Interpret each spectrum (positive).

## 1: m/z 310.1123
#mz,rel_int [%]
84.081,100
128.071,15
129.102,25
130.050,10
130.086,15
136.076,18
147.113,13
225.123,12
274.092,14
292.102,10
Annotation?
Tentatively N-acetylneuraminate, CC(=O)NC1C(O)CC(O)(C(=O)O)OC1C(O)C(O)CO or a related isomer (C11H19NO9, [M+H]+). Confidence 0.66. tR 20 s.
Structure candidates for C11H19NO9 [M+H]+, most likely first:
- N-acetylneuraminate, CC(=O)NC1C(O)CC(O)(C(=O)O)OC1C(O)C(O)CO, p=17%
- Aceneuramic acid, CC(=O)NC(C(O)CC(=O)C(=O)O)C(O)C(O)C(O)CO, p=16%
- CC(=O)NC1C(C(=O)O)OC(C(O)C(O)CO)C(O)C1O, p=6%
- CC(=O)NC(C(O)C(O)CO)C1OC(O)(C(=O)O)CC1O, p=4%
- CC(=O)NC1C(O)CC2(OC1C(O)C(O)CO)OC2(O)O, p=4%
- other, p=53%
Fragment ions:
- m/z 84.081 C5H10N+
- m/z 128.071 C6H10NO2+
- m/z 130.050 C5H8NO3+
- m/z 130.086 C6H12NO2+
- m/z 136.076 C8H10NO+
- m/z 274.092 C11H16NO7+
- m/z 292.102 C11H18NO8+

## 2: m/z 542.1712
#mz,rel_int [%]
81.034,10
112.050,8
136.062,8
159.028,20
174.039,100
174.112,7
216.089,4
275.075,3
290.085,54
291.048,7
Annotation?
Small ions: 112.050 C4H6N3O+, 81.034 C5H5O+. Formula: undetermined. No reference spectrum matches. tR 27 s.

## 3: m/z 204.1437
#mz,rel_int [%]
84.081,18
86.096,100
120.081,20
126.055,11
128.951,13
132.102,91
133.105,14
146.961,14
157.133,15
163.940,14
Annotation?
Small ions: 86.096 C5H12N+, 84.081 C5H10N+. Commonly read as 86.096 (leucine or isoleucine immonium), 84.081 (lysine or pipecolate immonium), though other structures fit. Formula: undetermined. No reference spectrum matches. tR 37 s.

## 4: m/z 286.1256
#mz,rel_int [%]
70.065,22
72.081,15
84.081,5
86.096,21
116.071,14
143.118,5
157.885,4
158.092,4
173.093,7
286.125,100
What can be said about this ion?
Best ion formula, uncertain: C11H21NNaO6+. This ion alone may not settle the call. Confidence 0.54. tR 39 s.
Fragment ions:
- m/z 70.065 C4H8N+
- m/z 72.081 C4H10N+
- m/z 84.081 C5H10N+
- m/z 86.096 C5H12N+
- m/z 116.071 C5H10NO2+
- m/z 286.125 C11H21NNaO6+ (precursor)

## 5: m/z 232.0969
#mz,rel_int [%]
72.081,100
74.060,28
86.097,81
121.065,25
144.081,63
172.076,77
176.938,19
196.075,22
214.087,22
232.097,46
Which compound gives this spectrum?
Ion formula C13H14NO3+; adduct and structure open. Confidence 0.98. tR 66 s.
Structure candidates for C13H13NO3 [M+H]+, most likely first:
- 2-(1,3,4,9-tetrahydropyrano[3,4-b]indol-1-yl)acetic acid, O=C(O)CC1OCCc2c1[nH]c1ccccc21, p=24%
- 5-(1H-indol-3-yl)-2-oxopentanoic acid, O=C(O)C(=O)CCCc1c[nH]c2ccccc12, p=4%
- other, p=72%
Fragment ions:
- m/z 74.060 C3H8NO+
- m/z 121.065 C8H9O+
- m/z 144.081 C10H10N+
- m/z 172.076 C11H10NO+
- m/z 196.075 C13H10NO+
- m/z 214.087 C13H12NO2+
- m/z 232.097 C13H14NO3+ (precursor)

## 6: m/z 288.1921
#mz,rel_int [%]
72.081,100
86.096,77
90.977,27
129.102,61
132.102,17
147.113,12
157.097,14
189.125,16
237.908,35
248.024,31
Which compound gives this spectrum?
Likely formula C13H25N3O4 ([M+H]+, ion C13H26N3O4+). Confidence 0.78. tR 134 s.
Structure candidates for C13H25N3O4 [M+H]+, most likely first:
- Gly-Val-Ile, CCC(C)C(NC(=O)C(NC(=O)CN)C(C)C)C(=O)O, p=8%
- Gly-Val-Leu, CC(C)CC(NC(=O)C(NC(=O)CN)C(C)C)C(=O)O, p=8%
- Val-Gly-Ile, CCC(C)C(NC(=O)CNC(=O)C(N)C(C)C)C(=O)O, p=5%
- Val-Gly-Leu, CC(C)CC(NC(=O)CNC(=O)C(N)C(C)C)C(=O)O, p=5%
- other, p=74%
Fragment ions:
- m/z 72.081 C4H10N+
- m/z 86.096 C5H12N+
- m/z 129.102 C6H13N2O+
- m/z 132.102 C6H14NO2+
- m/z 147.113 C6H15N2O2+
- m/z 157.097 C7H13N2O2+

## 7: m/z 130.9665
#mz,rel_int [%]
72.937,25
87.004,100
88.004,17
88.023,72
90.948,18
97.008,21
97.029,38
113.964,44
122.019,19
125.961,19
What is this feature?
Reads as iron adduct ion (FeC2H5NO2+). Confidence 0.97. tR 138 s.

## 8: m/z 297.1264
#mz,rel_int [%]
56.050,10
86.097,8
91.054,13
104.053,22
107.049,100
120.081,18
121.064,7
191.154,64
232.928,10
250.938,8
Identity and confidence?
Likely formula C14H20N2O3S ([M+H]+, ion C14H21N2O3S+). Confidence 0.80. tR 143 s.
Fragment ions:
- m/z 56.050 C3H6N+
- m/z 86.097 C5H12N+
- m/z 91.054 C7H7+
- m/z 104.053 C4H10NS+
- m/z 107.049 C7H7O+
- m/z 120.081 C8H10N+
- m/z 121.064 C8H9O+
- m/z 191.154 C12H19N2+

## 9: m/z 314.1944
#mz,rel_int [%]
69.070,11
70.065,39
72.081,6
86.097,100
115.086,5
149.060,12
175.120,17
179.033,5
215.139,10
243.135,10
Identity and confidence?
Best ion formula, uncertain: C16H28NO5+. The call may need more than this one scan. Confidence 0.61. tR 150 s.
Fragment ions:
- m/z 69.070 C5H9+
- m/z 149.060 C9H9O2+

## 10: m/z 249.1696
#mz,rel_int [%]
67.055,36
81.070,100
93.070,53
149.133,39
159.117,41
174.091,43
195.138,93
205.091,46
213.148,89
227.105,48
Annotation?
Neutral losses: 2 H2O to 213.148, 3 H2O to 195.138. Small ions: 159.117 C12H15+, 67.055 C5H7+. Formula: undetermined. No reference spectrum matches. tR 164 s.

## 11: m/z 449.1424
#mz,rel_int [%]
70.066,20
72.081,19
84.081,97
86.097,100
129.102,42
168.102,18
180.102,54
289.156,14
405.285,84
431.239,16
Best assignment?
Small ions: 86.097 C5H12N+, 84.081 C5H10N+, 72.081 C4H10N+, 70.066 C4H8N+. Commonly read as 86.097 (leucine or isoleucine immonium), 84.081 (lysine or pipecolate immonium), 70.066 (proline immonium), though other structures fit. Formula: undetermined. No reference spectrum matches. tR 166 s.

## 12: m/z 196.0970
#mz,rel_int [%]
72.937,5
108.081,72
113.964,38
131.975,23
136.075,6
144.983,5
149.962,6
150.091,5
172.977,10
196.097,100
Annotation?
Likely formula C10H13NO3 ([M+H]+, ion C10H14NO3+). Confidence 0.81. tR 168 s.
Structure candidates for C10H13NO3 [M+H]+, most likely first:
- 3-(5-formyl-2,4-dimethyl-1H-pyrrol-3-yl)propanoic acid, Cc1[nH]c(C=O)c(C)c1CCC(=O)O, p=50%
- methyl 3-(2-formyl-4-methyl-1H-pyrrol-3-yl)propanoate, COC(=O)CCc1c(C)c[nH]c1C=O, p=7%
- 3-(4-ethyl-5-formyl-1H-pyrrol-3-yl)propanoic acid, CCc1c(CCC(=O)O)c[nH]c1C=O, p=6%
- other, p=37%
Fragment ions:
- m/z 108.081 C7H10N+
- m/z 136.075 C8H10NO+
- m/z 150.091 C9H12NO+
- m/z 196.097 C10H14NO3+ (precursor)

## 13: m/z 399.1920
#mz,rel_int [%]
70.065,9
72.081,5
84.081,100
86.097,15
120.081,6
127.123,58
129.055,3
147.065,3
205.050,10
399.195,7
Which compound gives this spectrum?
Likely formula C22H26N2O5 ([M+H]+, ion C22H27N2O5+). Confidence 0.79. tR 169 s.
Structure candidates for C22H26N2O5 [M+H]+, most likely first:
- CN1CCN(CCOc2cc(O)c3c(c2)OC(c2ccc(O)cc2)CC3=O)CC1 (in silico), p=16%
- other, p=84%
Fragment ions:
- m/z 70.065 C4H8N+
- m/z 72.081 C4H10N+
- m/z 84.081 C5H10N+
- m/z 86.097 C5H12N+
- m/z 120.081 C8H10N+
- m/z 127.123 C7H15N2+
- m/z 205.050 C11H9O4+
- m/z 399.195 C22H27N2O5+ (precursor)

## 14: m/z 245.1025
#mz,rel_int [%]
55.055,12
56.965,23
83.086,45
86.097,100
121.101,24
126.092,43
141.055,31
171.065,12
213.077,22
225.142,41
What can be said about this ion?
Neutral losses: CH4O to 213.077. Small ions: 141.055 C7H9O3+, 126.092 C7H12NO+, 86.097 C5H12N+, 83.086 C6H11+, 55.055 C4H7+. Commonly read as 86.097 (leucine or isoleucine immonium), though other structures fit. Formula: undetermined. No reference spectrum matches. tR 170 s.

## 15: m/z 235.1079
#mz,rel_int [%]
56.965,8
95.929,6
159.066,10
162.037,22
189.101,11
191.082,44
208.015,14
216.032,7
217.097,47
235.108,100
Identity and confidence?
Best ion formula, uncertain: C12H15N2O3+. Possibly formed in the source. Confidence 0.61. tR 173 s.
Fragment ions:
- m/z 189.101 C11H13N2O+
- m/z 191.082 C10H11N2O2+
- m/z 217.097 C12H13N2O2+
- m/z 235.108 C12H15N2O3+ (precursor)

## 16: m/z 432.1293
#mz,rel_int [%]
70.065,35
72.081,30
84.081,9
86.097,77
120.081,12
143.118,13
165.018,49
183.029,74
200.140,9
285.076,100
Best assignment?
Small ions: 143.118 C7H15N2O+, 120.081 C8H10N+, 86.097 C5H12N+, 84.081 C5H10N+, 72.081 C4H10N+, 70.065 C4H8N+. Commonly read as 86.097 (leucine or isoleucine immonium), 70.065 (proline immonium), though other structures fit. Tentative formulas, best first: C22H18N5O5+ 0.12. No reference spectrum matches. tR 178 s.

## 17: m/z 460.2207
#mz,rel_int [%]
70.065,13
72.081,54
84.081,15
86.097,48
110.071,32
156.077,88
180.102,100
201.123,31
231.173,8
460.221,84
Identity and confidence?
Likely formula C25H31N3O4 ([M+Na]+, ion C25H31N3NaO4+). This ion alone may not settle the call. Confidence 0.71. tR 185 s.
Fragment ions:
- m/z 70.065 C4H8N+
- m/z 72.081 C4H10N+
- m/z 84.081 C5H10N+
- m/z 86.097 C5H12N+
- m/z 110.071 C5H8N3+
- m/z 156.077 C6H10N3O2+
- m/z 180.102 C10H14NO2+
- m/z 201.123 C9H17N2O3+
- m/z 460.221 C25H31N3NaO4+ (precursor)

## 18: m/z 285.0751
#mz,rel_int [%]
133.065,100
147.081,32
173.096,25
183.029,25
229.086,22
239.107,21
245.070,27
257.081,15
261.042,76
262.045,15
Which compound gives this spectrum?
Ion formula C16H13O5+; adduct and structure open. tR 192 s.

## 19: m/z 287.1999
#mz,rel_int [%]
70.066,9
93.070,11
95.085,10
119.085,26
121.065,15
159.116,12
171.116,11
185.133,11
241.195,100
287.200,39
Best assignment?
Likely formula C19H26O2 ([M+H]+, ion C19H27O2+). Confidence 0.77. tR 198 s.
Structure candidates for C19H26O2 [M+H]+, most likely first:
- C=C1CC23CC1CCC2C12CCCC(C)(C(=O)OC1)C2C3 (in silico), p=10%
- C=CC1=CCC2C(=C1)CCC1C(C)(C(=O)O)CCCC21C, p=7%
- C=CC1(C)CCC2C(=C3CC4C(C)(C(=O)O)CCCC324)C1, p=4%
- other, p=79%
Fragment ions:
- m/z 93.070 C7H9+
- m/z 95.085 C7H11+
- m/z 119.085 C9H11+
- m/z 121.065 C8H9O+
- m/z 159.116 C12H15+
- m/z 171.116 C13H15+
- m/z 185.133 C14H17+
- m/z 241.195 C18H25+
- m/z 287.200 C19H27O2+ (precursor)

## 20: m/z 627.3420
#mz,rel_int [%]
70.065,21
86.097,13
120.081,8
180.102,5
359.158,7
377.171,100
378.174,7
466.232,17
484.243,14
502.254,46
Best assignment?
Best ion formula, uncertain: C33H47N4O8+. This scan alone may not settle the call. Confidence 0.68. tR 202 s.
Fragment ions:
- m/z 70.065 C4H8N+
- m/z 86.097 C5H12N+
- m/z 120.081 C8H10N+
- m/z 180.102 C10H14NO2+
- m/z 377.171 C19H25N2O6+
- m/z 466.232 C26H32N3O5+
- m/z 484.243 C26H34N3O6+
- m/z 502.254 C26H36N3O7+

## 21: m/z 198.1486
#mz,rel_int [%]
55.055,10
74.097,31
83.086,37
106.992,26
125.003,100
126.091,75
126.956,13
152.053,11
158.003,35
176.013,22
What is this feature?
Ion formula C11H20NO2+; adduct and structure open. This ion alone may not settle the call. Much of the strong signal is not assigned to this ion. tR 210 s.

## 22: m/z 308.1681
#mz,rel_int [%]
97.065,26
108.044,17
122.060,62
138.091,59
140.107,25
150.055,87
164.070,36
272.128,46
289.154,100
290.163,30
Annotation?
Formula: undetermined. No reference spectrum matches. tR 212 s.

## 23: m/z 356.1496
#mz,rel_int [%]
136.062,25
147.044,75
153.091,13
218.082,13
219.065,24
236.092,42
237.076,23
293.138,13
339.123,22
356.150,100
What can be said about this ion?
[M+H]+ of C20H21NO5; best candidate, uncertain: O=C1CC(c2ccc(O)cc2)Oc2cc(O)c(C3CCCCN3)c(O)c21. Likely class: Flavonoids. Confidence 0.63. tR 213 s.
Structure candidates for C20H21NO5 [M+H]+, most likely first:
- O=C1CC(c2ccc(O)cc2)Oc2cc(O)c(C3CCCCN3)c(O)c21, p=63%
- other, p=37%
Fragment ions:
- m/z 147.044 C9H7O2+
- m/z 153.091 C9H13O2+
- m/z 218.082 C12H12NO3+
- m/z 219.065 C12H11O4+
- m/z 236.092 C12H14NO4+
- m/z 237.076 C12H13O5+
- m/z 339.123 C20H19O5+
- m/z 356.150 C20H22NO5+ (precursor)

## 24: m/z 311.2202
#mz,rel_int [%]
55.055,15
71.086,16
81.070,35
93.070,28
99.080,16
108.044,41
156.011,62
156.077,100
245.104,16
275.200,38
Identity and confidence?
Neutral losses: 2 H2O to 275.200. Small ions: 93.070 C7H9+, 81.070 C6H9+, 71.086 C5H11+, 55.055 C4H7+. Formula: undetermined. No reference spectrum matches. tR 228 s.

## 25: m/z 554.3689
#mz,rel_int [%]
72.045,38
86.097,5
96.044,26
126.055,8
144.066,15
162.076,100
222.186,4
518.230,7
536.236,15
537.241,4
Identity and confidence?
Likely formula C30H51NO8 ([M+H]+, ion C30H52NO8+). Likely class: Steroids and steroid derivatives. Confidence 0.89. tR 230 s.
Fragment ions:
- m/z 72.045 C3H6NO+
- m/z 86.097 C5H12N+
- m/z 96.044 C5H6NO+
- m/z 126.055 C6H8NO2+
- m/z 144.066 C6H10NO3+
- m/z 162.076 C6H12NO4+

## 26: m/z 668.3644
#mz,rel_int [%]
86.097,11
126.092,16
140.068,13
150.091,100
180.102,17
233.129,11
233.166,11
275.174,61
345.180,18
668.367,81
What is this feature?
Best ion formula, uncertain: C35H50N5O8+. This ion alone may not settle the call. Confidence 0.53. tR 244 s.
Fragment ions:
- m/z 86.097 C5H12N+
- m/z 126.092 C7H12NO+
- m/z 150.091 C9H12NO+
- m/z 180.102 C10H14NO2+
- m/z 233.129 C13H17N2O2+
- m/z 233.166 C14H21N2O+
- m/z 668.367 C35H50N5O8+ (precursor)

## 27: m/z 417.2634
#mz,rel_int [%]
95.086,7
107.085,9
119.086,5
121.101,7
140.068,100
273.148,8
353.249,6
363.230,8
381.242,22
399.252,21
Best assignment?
Ion formula C25H37O5+; adduct and structure open. Much of the strong signal is not assigned to this ion. tR 255 s.

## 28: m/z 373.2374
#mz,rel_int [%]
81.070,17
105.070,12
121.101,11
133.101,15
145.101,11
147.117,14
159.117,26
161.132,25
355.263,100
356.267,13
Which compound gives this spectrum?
Best ion formula, uncertain: C21H34NaO4+. Confidence 0.50. tR 261 s.
Structure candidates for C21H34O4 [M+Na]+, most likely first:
- Tetrahydrocorticosterone, CC12CC(O)C3C(CCC4CC(O)CCC43C)C1CCC2C(=O)CO, p=38%
- other, p=62%
Fragment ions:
- m/z 81.070 C6H9+
- m/z 105.070 C8H9+
- m/z 121.101 C9H13+
- m/z 133.101 C10H13+
- m/z 145.101 C11H13+
- m/z 147.117 C11H15+
- m/z 159.117 C12H15+
- m/z 161.132 C12H17+

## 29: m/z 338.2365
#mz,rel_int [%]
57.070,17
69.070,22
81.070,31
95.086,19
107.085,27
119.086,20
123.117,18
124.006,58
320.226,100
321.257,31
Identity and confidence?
Neutral losses: H2O to 320.226. Small ions: 123.117 C9H15+, 119.086 C9H11+, 107.085 C8H11+, 95.086 C7H11+, 81.070 C6H9+, 69.070 C5H9+, 57.070 C4H9+. Tentative formulas, best first: C16H36NO4S+ 0.10. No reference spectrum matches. tR 326 s.

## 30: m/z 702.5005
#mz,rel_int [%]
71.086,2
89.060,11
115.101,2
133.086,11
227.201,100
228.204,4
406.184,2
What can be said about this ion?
[M+NH4]+ of C34H68O13; probably CCCCCCCCCCCC(=O)OCCOCCOCCOCCOCCOCCOCCOCCOCCOCCOCCO or a near isomer. Confidence 0.75. tR 396 s.
Structure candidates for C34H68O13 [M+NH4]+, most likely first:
- CCCCCCCCCCCC(=O)OCCOCCOCCOCCOCCOCCOCCOCCOCCOCCOCCO, p=75%
- other, p=25%
Fragment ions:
- m/z 89.060 C4H9O2+
- m/z 133.086 C6H13O3+
- m/z 227.201 C14H27O2+

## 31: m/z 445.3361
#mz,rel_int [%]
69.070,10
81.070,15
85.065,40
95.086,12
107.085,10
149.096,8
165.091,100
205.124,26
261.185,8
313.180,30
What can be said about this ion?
Small ions: 149.096 C10H13O+, 107.085 C8H11+, 95.086 C7H11+, 85.065 C5H9O+, 81.070 C6H9+, 69.070 C5H9+. Formula: undetermined. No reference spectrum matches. tR 406 s.

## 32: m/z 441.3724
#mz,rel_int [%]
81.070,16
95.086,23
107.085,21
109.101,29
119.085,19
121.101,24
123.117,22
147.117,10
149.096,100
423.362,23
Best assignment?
Ion formula C30H49O2+; adduct and structure open. This scan alone may not settle the call. Confidence 0.98. tR 443 s.
Fragment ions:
- m/z 81.070 C6H9+
- m/z 95.086 C7H11+
- m/z 107.085 C8H11+
- m/z 109.101 C8H13+
- m/z 119.085 C9H11+
- m/z 121.101 C9H13+
- m/z 123.117 C9H15+
- m/z 147.117 C11H15+
- m/z 149.096 C10H13O+
- m/z 423.362 C30H47O+

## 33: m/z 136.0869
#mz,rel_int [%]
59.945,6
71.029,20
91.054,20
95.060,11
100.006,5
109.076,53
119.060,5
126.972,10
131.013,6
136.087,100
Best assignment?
Ion formula C7H10N3+; adduct and structure open. tR 449 s.

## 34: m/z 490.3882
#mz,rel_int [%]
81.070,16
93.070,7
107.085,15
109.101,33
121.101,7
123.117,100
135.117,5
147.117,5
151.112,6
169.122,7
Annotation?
Likely formula C30H48O4 ([M+NH4]+, ion C30H52NO4+). Likely class: Prenol lipids. Confidence 0.80. tR 463 s.
Fragment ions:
- m/z 81.070 C6H9+
- m/z 93.070 C7H9+
- m/z 107.085 C8H11+
- m/z 109.101 C8H13+
- m/z 121.101 C9H13+
- m/z 123.117 C9H15+
- m/z 135.117 C10H15+
- m/z 147.117 C11H15+
- m/z 151.112 C10H15O+
- m/z 169.122 C10H17O2+

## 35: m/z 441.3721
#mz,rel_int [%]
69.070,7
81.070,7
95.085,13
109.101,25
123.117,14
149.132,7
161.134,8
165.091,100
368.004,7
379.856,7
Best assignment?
Best ion formula, uncertain: C30H49O2+. Confidence 0.89. tR 475 s.
Fragment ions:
- m/z 69.070 C5H9+
- m/z 81.070 C6H9+
- m/z 95.085 C7H11+
- m/z 109.101 C8H13+
- m/z 123.117 C9H15+
- m/z 149.132 C11H17+
- m/z 165.091 C10H13O2+

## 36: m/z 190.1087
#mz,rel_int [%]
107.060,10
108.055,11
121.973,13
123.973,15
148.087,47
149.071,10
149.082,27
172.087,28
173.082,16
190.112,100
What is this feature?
Neutral losses: NH3 to 173.082. Small ions: 108.055 C5H6N3+, 107.060 C6H7N2+. Formula: undetermined. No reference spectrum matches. tR 552 s.

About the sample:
Species: Rattus norvegicus
Instrument: maXis
Sample: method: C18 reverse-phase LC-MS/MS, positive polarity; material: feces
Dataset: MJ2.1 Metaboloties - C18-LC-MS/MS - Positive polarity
Keywords: MJ2.1 metabolites
